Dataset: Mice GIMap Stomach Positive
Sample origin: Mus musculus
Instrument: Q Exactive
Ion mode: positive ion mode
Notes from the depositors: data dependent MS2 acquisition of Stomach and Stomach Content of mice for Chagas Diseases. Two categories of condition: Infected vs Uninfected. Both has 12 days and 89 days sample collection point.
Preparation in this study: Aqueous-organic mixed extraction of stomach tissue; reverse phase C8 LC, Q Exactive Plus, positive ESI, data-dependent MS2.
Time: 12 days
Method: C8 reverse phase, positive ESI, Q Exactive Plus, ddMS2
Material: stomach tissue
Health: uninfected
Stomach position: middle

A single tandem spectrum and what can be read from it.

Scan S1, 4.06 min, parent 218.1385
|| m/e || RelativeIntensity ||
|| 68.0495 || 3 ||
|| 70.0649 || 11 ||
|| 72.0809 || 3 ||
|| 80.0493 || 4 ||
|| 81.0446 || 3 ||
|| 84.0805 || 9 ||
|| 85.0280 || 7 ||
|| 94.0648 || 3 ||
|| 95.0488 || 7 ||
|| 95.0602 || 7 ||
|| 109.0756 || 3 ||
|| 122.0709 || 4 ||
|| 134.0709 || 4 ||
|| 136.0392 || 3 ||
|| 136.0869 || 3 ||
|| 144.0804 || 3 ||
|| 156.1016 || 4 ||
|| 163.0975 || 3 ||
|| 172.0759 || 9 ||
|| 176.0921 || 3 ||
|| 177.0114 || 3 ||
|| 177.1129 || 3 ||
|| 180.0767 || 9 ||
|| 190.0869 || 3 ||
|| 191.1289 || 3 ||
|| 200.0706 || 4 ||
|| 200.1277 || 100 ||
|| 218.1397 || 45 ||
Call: Ion formula probably C10H20NO4+. A better scan would help confirm this. Confidence 0.82.
Peak formulas, by exact mass: m/z 70.0649 C4H8N+ (loss of C6H12O4); m/z 84.0805 C5H10N+ (loss of C5H10O4); m/z 85.0280 C4H5O2+ (loss of C6H15NO2); m/z 95.0488 C6H7O+ (loss of C4H13NO3); m/z 156.1016 C8H14NO2+ (loss of C2H6O2); m/z 200.1277 C10H18NO3+ (loss of H2O); m/z 218.1397 precursor
